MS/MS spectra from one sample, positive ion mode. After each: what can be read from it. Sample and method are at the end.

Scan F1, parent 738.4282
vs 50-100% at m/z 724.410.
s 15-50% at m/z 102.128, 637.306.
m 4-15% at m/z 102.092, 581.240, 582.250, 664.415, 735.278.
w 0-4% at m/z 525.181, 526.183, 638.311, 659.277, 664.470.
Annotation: By mass alone: 102.128 C6H16N+. Tentative formulas, best first: C35H64NO15+, score 0.23. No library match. Eluted at 2.7 min.

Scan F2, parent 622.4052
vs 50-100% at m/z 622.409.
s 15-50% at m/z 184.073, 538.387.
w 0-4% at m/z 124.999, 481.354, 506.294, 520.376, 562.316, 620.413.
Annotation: Probably PC 23:1;O, C31H60NO9P, as [M+H]+. Eluted at 2.8 min.
Assigned peaks: 622.409 precursor; 538.387 C27H57NO7P+ loss of C4H4O2; 520.376 C27H55NO6P+; 481.354 C28H49O6+; 184.073 C5H15NO4P+

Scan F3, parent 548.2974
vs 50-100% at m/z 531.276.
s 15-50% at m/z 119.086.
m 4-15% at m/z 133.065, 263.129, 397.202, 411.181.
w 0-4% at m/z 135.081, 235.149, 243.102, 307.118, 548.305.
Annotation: C33H42NO6+; most likely C33H38O6 as [M+NH4]+. No structure assigned. Eluted at 2.8 min.
Assigned peaks: 548.305 precursor; 531.276 C33H39O6+ loss of NH3; 411.181 C24H27O6+; 397.202 C24H29O5+; 263.129 C15H19O4+; 133.065 C9H9O+; 119.086 C9H11+

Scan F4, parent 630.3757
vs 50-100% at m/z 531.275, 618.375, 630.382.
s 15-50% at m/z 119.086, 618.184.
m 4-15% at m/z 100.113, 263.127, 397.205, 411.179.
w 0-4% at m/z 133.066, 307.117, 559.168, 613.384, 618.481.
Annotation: By mass alone: 119.086 C9H11+, 100.113 C6H14N+. Tentative formulas, best first: C32H57NO9P+, score 0.14. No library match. Eluted at 2.8 min.

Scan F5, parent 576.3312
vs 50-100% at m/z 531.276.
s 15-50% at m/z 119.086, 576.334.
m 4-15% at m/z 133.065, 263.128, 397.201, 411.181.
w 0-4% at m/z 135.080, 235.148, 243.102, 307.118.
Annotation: Neutral losses: C2H7N to 531.276. By mass alone: 119.086 C9H11+. Tentative formulas, best first: C28H51NO9P+, score 0.18. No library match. Eluted at 2.9 min.

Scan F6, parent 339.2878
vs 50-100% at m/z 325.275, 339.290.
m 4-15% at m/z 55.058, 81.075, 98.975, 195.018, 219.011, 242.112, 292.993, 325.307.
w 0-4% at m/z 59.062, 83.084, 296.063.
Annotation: Tentative formulas, best first: C21H39O3+, score 0.11. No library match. Eluted at 2.9 min.

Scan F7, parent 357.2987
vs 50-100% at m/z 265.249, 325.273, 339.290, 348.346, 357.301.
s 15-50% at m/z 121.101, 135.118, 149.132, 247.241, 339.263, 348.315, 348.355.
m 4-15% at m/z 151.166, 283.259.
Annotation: C21H41O4+; most likely C21H40O4 as [M+H]+. No structure assigned. A better scan would help confirm this. Eluted at 2.9 min.
Assigned peaks: 357.301 precursor; 339.290 C21H39O3+ loss of H2O; 325.273 C20H37O3+ loss of CH4O; 247.241 C18H31+; 149.132 C11H17+; 135.118 C10H15+; 121.101 C9H13+

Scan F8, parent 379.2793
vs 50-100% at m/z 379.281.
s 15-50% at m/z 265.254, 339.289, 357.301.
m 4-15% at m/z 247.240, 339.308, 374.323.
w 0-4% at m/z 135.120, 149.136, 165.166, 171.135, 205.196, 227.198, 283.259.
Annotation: Best ion formula, uncertain: C21H40NaO4+. Eluted at 2.9 min.
Assigned peaks: 379.281 precursor; 265.254 C18H33O+; 205.196 C15H25+

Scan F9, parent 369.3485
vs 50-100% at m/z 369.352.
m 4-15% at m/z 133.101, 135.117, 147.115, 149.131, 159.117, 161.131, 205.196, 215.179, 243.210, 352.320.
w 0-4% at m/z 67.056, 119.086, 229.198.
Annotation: Best ion formula, uncertain: C27H45+. A better scan would help confirm this. Eluted at 2.9 min.
Assigned peaks: 369.352 precursor; 243.210 C18H27+; 215.179 C16H23+; 205.196 C15H25+; 159.117 C12H15+; 149.131 C11H17+; 135.117 C10H15+; 133.101 C10H13+; 119.086 C9H11+

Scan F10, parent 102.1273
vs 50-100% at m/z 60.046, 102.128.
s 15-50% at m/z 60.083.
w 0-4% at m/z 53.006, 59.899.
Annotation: Best ion formula, uncertain: C6H16N+. Much of the strong signal is not assigned to this ion. Eluted at 2.9 min.

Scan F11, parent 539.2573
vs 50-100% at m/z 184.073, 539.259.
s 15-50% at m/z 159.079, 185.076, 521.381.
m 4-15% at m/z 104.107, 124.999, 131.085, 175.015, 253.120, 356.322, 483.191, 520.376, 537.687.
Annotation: Neutral losses: C4H8 to 483.191. By mass alone: 104.107 C5H14NO+. No formula scored well. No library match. Eluted at 3.0 min.

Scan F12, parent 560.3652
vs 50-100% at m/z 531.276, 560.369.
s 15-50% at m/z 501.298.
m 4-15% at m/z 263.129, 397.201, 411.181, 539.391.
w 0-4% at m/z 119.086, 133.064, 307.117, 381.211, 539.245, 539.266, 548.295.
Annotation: Best ion formula, uncertain: C27H56NNaO7P+. A better scan would help confirm this. Much of the strong signal is not assigned to this ion. Eluted at 3.0 min.

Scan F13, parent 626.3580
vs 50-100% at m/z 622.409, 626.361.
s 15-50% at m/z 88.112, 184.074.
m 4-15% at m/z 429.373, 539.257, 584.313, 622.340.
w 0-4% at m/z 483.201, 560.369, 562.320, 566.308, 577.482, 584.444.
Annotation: Neutral losses: C3H6 to 584.313. By mass alone: 88.112 C5H14N+. No formula scored well. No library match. Eluted at 3.0 min.

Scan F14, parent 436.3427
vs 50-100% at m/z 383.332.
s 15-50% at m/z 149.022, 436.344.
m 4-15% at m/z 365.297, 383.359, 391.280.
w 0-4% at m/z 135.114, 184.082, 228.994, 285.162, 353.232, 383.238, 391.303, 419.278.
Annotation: The ion is C26H46NO4+. A better scan would help confirm this. Much of the strong signal is not assigned to this ion. Eluted at 3.0 min.

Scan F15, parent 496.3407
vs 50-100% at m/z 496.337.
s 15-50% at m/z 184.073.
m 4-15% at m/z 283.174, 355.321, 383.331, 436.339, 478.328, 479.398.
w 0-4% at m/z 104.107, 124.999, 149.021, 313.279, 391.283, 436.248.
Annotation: The ion is C24H51NO7P+. A better scan would help confirm this. Eluted at 3.0 min.
Assigned peaks: 496.337 precursor; 478.328 C24H49NO6P+ loss of H2O; 391.283 C24H39O4+; 355.321 C22H43O3+; 184.073 C5H15NO4P+; 124.999 C2H6O4P+; 104.107 C5H14NO+

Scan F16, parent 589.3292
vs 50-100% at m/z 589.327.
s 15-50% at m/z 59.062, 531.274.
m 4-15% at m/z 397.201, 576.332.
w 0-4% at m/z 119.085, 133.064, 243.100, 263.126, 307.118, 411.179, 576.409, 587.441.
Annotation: Best ion formula, uncertain: C35H45N2O6+. Another ion of the same compound would help confirm this. Eluted at 3.1 min.

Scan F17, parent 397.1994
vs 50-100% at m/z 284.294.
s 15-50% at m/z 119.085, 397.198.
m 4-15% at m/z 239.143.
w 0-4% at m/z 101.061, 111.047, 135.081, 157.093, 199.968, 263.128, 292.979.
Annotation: The ion is C24H29O5+. A better scan would help confirm this. Much of the strong signal is not assigned to this ion. Eluted at 3.1 min.

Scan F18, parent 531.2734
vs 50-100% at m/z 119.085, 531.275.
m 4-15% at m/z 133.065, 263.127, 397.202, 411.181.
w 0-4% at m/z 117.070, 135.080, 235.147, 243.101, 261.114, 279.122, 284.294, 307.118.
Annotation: Best ion formula, uncertain: C33H39O6+. Another ion of the same compound would help confirm this. Eluted at 3.1 min.
Assigned peaks: 531.275 precursor; 411.181 C24H27O6+; 397.202 C24H29O5+; 307.118 C16H19O6+; 263.127 C15H19O4+; 235.147 C18H19+; 133.065 C9H9O+; 119.085 C9H11+

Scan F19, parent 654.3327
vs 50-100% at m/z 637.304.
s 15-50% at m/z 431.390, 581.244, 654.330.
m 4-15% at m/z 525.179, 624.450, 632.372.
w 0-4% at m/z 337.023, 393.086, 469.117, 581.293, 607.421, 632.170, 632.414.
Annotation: Tentatively CC(C)(C)c1ccc(OP2(=O)OCC3(CO2)COP(=O)(Oc2ccc(C(C)(C)C)cc2C(C)(C)C)OC3)c(C(C)(C)C)c1 (C33H50O8P2, [M+NH4]+). Eluted at 3.1 min.
Candidates for C33H50O8P2 [M+NH4]+, with the chance of each: CC(C)(C)c1ccc(OP2(=O)OCC3(CO2)COP(=O)(Oc2ccc(C(C)(C)C)cc2C(C)(C)C)OC3)c(C(C)(C)C)c1 (60%); not listed (40%)
Assigned peaks: 654.330 precursor; 637.304 C33H51O8P2+ loss of NH3; 581.244 C29H43O8P2+ loss of C4H11N; 525.179 C25H35O8P2+; 431.390 C29H51O2+

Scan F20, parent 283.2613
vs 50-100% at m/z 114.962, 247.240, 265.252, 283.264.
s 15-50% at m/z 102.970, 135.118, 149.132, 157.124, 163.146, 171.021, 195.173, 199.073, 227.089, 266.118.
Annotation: The ion is C18H35O2+. A better scan would help confirm this. Eluted at 3.1 min.

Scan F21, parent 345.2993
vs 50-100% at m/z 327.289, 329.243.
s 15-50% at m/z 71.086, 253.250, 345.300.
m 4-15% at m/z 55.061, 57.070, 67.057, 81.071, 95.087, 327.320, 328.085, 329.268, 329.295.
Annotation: The ion is C20H41O4+. Class: Glycerolipids. Eluted at 3.2 min.
Assigned peaks: 345.300 precursor; 329.268 C19H37O4+ loss of CH4; 327.289 C20H39O3+ loss of H2O; 253.250 C17H33O+ loss of C3H8O3; 95.087 C7H11+; 81.071 C6H9+; 71.086 C5H11+; 57.070 C4H9+

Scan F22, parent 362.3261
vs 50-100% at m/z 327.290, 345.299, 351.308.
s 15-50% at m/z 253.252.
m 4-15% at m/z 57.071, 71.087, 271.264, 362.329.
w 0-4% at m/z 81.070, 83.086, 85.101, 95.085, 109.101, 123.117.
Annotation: Probably MG 17:0, C20H40O4, as [M+NH4]+. Eluted at 3.2 min.
Assigned peaks: 362.329 precursor; 345.299 C20H41O4+ loss of NH3; 327.290 C20H39O3+ loss of H2O + NH3; 271.264 C17H35O2+ loss of C3H9NO2; 253.252 C17H33O+; 71.087 C5H11+; 57.071 C4H9+

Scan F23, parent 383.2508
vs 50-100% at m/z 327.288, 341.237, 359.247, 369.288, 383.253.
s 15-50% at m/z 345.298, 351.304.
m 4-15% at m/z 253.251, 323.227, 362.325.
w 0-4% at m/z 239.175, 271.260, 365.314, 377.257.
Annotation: Neutral losses: C2H2O to 341.237, C2H4O2 to 323.227. No formula scored well. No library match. Eluted at 3.2 min.

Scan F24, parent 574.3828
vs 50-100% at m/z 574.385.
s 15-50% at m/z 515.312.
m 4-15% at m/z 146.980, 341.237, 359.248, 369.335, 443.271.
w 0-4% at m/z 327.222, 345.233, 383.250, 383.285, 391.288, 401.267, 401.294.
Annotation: C28H58NNaO7P+; most likely C28H58NO7P as [M+Na]+. No structure assigned. Class: Glycerophospholipids. Eluted at 3.2 min.
Candidates for C28H58NO7P [M+Na]+, with the chance of each: CC(C)CCCCCCCCCCCCCC(C)CC(=O)OCC(O)COP(=O)([O-])OCC[N+](C)(C)C (6%); not listed (94%)
Assigned peaks: 574.385 precursor; 515.312 C25H49NaO7P+ loss of C3H9N; 401.267 C18H42O7P+; 369.335 C23H45O3+

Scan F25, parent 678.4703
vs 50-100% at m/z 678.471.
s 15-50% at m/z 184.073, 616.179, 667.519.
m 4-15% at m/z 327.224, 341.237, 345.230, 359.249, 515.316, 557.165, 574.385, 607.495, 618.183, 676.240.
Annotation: Best ion formula, uncertain: C35H69NO9P+. A better scan would help confirm this. Eluted at 3.2 min.

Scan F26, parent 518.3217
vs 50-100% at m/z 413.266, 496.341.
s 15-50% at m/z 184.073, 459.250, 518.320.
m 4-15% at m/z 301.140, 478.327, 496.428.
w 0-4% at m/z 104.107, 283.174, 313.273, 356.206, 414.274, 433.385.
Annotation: Best ion formula, uncertain: C24H50NNaO7P+. Class: Glycerophospholipids. Eluted at 3.2 min.
Assigned peaks: 518.320 precursor; 459.250 C21H41NaO7P+ loss of C3H9N; 301.140 C11H26O7P+

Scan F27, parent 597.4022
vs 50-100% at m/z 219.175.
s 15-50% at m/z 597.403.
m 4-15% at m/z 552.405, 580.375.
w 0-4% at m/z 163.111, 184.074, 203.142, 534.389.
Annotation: Tentatively Cn1c(=O)n(Cc2cc(C(C)(C)C)c(O)c(C(C)(C)C)c2)c(=O)n(Cc2cc(C(C)(C)C)c(O)c(C(C)(C)C)c2)c1=O (C34H49N3O5, [M+NH4]+). Another ion of the same compound would help confirm this. Eluted at 3.2 min.
Assigned peaks: 597.403 precursor; 580.375 C34H50N3O5+ loss of NH3; 219.175 C15H23O+

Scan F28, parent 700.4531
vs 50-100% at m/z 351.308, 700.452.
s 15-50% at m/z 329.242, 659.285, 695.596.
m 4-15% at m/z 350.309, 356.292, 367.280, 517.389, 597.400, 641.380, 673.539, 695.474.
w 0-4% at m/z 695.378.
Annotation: Tentatively the lipid PS O-29:1 (C35H68NO9P, [M+Na]+). Another ion of the same compound would help confirm this. Eluted at 3.2 min.
Assigned peaks: 700.452 precursor; 641.380 C32H59NaO9P+ loss of C3H9N; 367.280 C20H40NaO4+; 351.308 C26H39+

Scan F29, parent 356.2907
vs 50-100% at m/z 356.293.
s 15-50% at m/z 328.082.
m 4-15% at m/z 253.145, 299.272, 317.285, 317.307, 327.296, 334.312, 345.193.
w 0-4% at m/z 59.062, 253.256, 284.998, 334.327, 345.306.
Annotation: The ion is C22H39NNaO+. Another ion of the same compound would help confirm this. Eluted at 3.3 min.

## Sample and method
Organism: Mus musculus
Run details: material: plasma; time: 10 months; treatment: maternal Western high-fat diet, no BPA
Study: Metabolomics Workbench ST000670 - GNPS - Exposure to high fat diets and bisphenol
